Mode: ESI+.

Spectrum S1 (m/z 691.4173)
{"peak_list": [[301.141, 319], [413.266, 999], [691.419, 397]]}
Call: Best ion formula, uncertain: C40H60NaO8+. A better scan would help confirm this. Elutes at 3.4 min.

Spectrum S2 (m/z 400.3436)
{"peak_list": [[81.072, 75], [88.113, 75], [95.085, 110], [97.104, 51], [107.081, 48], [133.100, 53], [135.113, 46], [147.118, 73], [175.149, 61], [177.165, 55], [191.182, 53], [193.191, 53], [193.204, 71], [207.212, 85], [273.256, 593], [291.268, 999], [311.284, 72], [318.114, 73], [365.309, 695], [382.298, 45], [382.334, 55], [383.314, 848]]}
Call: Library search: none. Formula: undetermined. Low-mass fragments fit 133.100 C10H13+, 88.113 C5H14N+. Elutes at 3.3 min.

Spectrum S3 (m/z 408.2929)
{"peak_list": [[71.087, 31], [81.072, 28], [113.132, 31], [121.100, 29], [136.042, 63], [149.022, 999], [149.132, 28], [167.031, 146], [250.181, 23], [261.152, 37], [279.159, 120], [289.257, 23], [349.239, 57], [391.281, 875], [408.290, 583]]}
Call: Best ion formula, uncertain: C24H42NO2S+. A better scan would help confirm this. Much of the strong signal is not assigned to this ion. Elutes at 3.4 min.

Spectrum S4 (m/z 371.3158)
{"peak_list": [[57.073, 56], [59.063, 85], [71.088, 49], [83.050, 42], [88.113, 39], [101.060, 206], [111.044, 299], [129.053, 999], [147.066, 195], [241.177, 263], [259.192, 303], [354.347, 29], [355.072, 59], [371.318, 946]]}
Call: The ion is C22H43O4+. Another ion of the same compound would help confirm this. Elutes at 3.4 min.

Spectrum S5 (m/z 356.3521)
{"peak_list": [[59.068, 25], [95.088, 27], [308.330, 74, "C21H42N+ (loss of CH4O2)"], [308.348, 38], [320.332, 111, "C22H42N+ (loss of 2 H2O)"], [338.342, 999, "C22H44NO+ (loss of H2O)"], [339.235, 23], [339.319, 23], [339.338, 23], [356.355, 439, "precursor"]]}
Call: Likely formula C22H45NO2 ([M+H]+, ion C22H46NO2+). Elutes at 3.5 min.

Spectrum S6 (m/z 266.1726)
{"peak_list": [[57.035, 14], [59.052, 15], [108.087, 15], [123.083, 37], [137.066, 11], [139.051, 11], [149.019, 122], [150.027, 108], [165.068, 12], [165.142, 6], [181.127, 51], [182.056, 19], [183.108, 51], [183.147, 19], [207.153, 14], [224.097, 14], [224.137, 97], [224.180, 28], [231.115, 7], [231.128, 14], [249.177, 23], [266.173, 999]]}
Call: The ion is C13H25NNaO3+. Another ion of the same compound would help confirm this. Elutes at 3.3 min.

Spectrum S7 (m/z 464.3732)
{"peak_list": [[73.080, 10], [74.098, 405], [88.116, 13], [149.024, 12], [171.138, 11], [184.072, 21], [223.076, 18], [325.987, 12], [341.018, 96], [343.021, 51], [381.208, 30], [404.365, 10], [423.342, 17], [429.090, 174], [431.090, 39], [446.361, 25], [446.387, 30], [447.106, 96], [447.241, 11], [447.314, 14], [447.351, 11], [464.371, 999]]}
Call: Best ion formula, uncertain: C28H50NO4+. A better scan would help confirm this. Elutes at 3.5 min.

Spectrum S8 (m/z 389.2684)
{"peak_list": [[69.071, 61], [71.086, 26], [101.059, 23], [111.043, 33], [111.117, 59, "C8H15+"], [113.132, 26], [129.056, 107], [129.126, 27], [130.058, 41], [147.067, 26], [149.022, 999, "C8H5O3+"], [167.033, 128, "C8H7O4+"], [259.195, 26], [260.194, 31], [261.147, 31], [277.142, 37], [279.158, 34], [372.323, 285], [389.269, 564, "precursor"]]}
Call: [M+H]+ of C24H36O4; a weak lead is 2-O-(2-cyclohexylethyl) 1-O-octyl benzene-1,2-dicarboxylate, CCCCCCCCOC(=O)c1ccccc1C(=O)OCCC1CCCCC1 or something close to it. Likely class: Benzene and substituted derivatives. Elutes at 3.6 min.
Chance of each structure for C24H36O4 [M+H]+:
2-O-(2-cyclohexylethyl) 1-O-octyl benzene-1,2-dicarboxylate, CCCCCCCCOC(=O)c1ccccc1C(=O)OCCC1CCCCC1 (14%)
2-[(E)-hexadec-7-enoxy]carbonylbenzoic acid, CCCCCCCCC=CCCCCCCOC(=O)c1ccccc1C(=O)O (11%)
something else (75%)

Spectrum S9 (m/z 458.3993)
{"peak_list": [[88.115, 140], [107.088, 71], [109.099, 75], [121.098, 109], [137.137, 74], [149.132, 113, "C11H17+"], [161.133, 90, "C12H17+"], [163.144, 101], [175.148, 87, "C13H19+"], [177.165, 73], [191.176, 87], [203.176, 104], [217.197, 86], [247.203, 83], [315.186, 136], [341.294, 76], [398.288, 79], [402.226, 125], [423.364, 917, "C30H47O+ (loss of H2O + NH3)"], [441.328, 183], [441.372, 292, "C30H49O2+ (loss of NH3)"], [458.399, 999, "precursor"]]}
Call: The ion is C30H52NO2+. A better scan would help confirm this. Elutes at 3.7 min.

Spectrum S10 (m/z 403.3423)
{"peak_list": [[59.062, 29], [83.048, 23], [109.099, 27], [147.121, 22], [163.150, 23], [228.190, 22], [385.332, 999, "C23H45O4+ (loss of H2O)"], [403.340, 366, "precursor"]]}
Call: [M+H]+ of C23H46O5; a weak lead is [3-hydroxy-2,2-bis(hydroxymethyl)propyl] octadecanoate, CCCCCCCCCCCCCCCCCC(=O)OCC(CO)(CO)CO or something close to it. Likely class: Fatty Acyls. Elutes at 3.5 min.
Chance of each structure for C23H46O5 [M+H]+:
[3-hydroxy-2,2-bis(hydroxymethyl)propyl] octadecanoate, CCCCCCCCCCCCCCCCCC(=O)OCC(CO)(CO)CO (22%)
CC(CCC(C(=O)OCC(CO)(CO)CO)C(C)CC(C)(C)C)CC(C)(C)C (6%)
something else (72%)

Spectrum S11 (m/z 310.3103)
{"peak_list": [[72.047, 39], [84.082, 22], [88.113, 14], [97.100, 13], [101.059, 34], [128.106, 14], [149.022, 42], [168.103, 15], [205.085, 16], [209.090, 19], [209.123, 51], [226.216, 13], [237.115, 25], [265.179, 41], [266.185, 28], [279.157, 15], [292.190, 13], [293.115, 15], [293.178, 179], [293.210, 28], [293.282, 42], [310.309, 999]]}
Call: Best ion formula, uncertain: C20H40NO+. Elutes at 3.6 min.

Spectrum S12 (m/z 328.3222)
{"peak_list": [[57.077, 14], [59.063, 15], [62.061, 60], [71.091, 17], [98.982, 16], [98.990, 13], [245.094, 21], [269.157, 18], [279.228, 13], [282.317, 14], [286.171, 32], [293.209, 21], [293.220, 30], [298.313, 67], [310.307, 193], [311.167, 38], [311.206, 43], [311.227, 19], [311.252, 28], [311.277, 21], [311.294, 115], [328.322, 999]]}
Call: Best ion formula, uncertain: C20H42NO2+. A better scan would help confirm this. Elutes at 3.3 min.

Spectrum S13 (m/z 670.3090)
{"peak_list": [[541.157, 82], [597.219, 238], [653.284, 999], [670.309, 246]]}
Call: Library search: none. Formula: undetermined. Neutral losses: NH3 to 653.284. Elutes at 3.7 min.

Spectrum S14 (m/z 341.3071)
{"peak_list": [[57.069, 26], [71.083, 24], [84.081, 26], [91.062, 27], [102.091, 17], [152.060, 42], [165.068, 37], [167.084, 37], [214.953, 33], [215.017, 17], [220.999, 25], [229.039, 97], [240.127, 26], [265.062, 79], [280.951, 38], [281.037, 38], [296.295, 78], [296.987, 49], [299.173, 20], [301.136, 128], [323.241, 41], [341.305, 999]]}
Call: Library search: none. Formula: undetermined. Low-mass fragments fit 84.081 C5H10N+, 57.069 C4H9+. Possible markers: 84.081 (lysine or pipecolate immonium). Elutes at 3.7 min.

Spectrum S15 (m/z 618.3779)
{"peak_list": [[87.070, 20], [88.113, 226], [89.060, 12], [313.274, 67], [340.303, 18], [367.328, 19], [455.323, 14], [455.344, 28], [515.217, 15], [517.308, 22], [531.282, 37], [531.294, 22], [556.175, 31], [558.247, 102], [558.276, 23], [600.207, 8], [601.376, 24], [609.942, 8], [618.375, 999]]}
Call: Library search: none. Formula: undetermined. Low-mass fragments fit 89.060 C4H9O2+, 88.113 C5H14N+. Elutes at 3.5 min.

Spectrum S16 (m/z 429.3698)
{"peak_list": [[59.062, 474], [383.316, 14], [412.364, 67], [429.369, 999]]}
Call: Best ion formula, uncertain: C24H49N2O4+. Another ion of the same compound would help confirm this. Elutes at 3.4 min.

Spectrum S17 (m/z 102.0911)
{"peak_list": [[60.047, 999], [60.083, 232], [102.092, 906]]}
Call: Best ion formula, uncertain: C5H12NO+. Elutes at 3.4 min.

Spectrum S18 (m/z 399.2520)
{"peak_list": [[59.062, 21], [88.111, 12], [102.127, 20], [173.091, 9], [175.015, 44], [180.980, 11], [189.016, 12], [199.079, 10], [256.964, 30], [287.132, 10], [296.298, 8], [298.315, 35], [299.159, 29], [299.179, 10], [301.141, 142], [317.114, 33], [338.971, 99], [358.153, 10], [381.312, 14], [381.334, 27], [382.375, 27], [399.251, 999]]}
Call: Likely formula C23H36O4 ([M+Na]+, ion C23H36NaO4+). Elutes at 3.6 min.

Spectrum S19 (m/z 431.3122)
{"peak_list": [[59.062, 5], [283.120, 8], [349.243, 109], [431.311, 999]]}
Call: Best ion formula, uncertain: C25H44NaO4+. Another ion of the same compound would help confirm this. Elutes at 3.5 min.

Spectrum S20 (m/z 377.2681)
{"peak_list": [[149.022, 999, "C8H5O3+"], [167.032, 247], [256.964, 49], [268.272, 31], [279.159, 248, "C16H23O4+ (loss of C7H14)"], [286.286, 21], [342.309, 187], [360.315, 148], [377.272, 256, "precursor"]]}
Call: Likely formula C23H36O4 ([M+H]+, ion C23H37O4+). Likely class: Benzene and substituted derivatives. Elutes at 3.7 min.
Chance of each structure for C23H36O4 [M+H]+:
2-O-heptan-2-yl 1-O-octyl benzene-1,2-dicarboxylate, CCCCCCCCOC(=O)c1ccccc1C(=O)OC(C)CCCCC (21%)
CCCCCCCCOC(=O)c1ccccc1C(=O)OC(C)CCC(C)C (10%)
CCCCCCCCOC(=O)c1ccccc1C(=O)OC(C(C)C)C(C)C (5%)
2-pentadecoxycarbonylbenzoic acid, CCCCCCCCCCCCCCCOC(=O)c1ccccc1C(=O)O (5%)
something else (59%)

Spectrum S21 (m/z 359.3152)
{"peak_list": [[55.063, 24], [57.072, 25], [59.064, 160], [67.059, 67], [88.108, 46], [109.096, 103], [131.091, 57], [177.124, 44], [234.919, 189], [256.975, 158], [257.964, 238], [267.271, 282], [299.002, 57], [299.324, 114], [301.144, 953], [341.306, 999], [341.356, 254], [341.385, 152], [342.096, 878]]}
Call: A weak lead: MG 18:0, C21H42O4, [M+H]+. Elutes at 3.7 min.

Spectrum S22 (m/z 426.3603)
{"peak_list": [[93.071, 38], [107.084, 65], [121.102, 89, "C9H13+"], [123.117, 45, "C9H15+"], [131.083, 45], [135.116, 95, "C10H15+"], [145.099, 48], [147.118, 50], [173.131, 83], [175.146, 41], [187.149, 61, "C14H19+"], [201.164, 37], [203.181, 35], [217.195, 39], [219.209, 65, "C16H27+"], [233.223, 35], [299.274, 334, "C22H35+"], [317.284, 688, "C22H37O+"], [391.324, 309], [408.310, 67], [408.376, 50], [409.333, 999, "C25H45O4+ (loss of NH3)"]]}
Call: Likely formula C25H44O4 ([M+NH4]+, ion C25H48NO4+). Likely class: Glycerolipids. Elutes at 3.5 min.

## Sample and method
Organism or sample type: Homo sapiens
Treatment: BSA-oleate
Medium: delipidated serum DMEM
Dose: 200 µM oleate for 24 h
Material: HuH-7_Lok liver cell line cells
Genotype: GCKR knockdown (shRNA)
Strain: HuH-7_Lok
Study: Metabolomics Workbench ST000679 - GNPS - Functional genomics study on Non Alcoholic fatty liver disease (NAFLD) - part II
Tags: Metabolomics Workbench, ST000679, MS analysis
